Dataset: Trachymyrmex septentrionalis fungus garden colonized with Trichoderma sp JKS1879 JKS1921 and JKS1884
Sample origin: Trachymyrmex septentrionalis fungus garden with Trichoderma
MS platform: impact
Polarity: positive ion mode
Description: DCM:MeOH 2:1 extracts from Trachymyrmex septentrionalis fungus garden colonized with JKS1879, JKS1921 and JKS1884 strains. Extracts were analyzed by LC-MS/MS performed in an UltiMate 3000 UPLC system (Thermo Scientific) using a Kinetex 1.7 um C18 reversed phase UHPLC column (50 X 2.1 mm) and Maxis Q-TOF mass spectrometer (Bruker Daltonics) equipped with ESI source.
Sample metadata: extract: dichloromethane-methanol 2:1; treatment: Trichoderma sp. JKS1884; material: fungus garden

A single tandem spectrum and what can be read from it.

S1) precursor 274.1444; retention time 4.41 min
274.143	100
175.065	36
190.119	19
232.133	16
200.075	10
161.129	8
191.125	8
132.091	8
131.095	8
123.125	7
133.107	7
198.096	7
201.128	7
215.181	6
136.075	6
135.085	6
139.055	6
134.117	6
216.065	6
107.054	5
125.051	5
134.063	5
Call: Tentative composition C16H20NO3+.
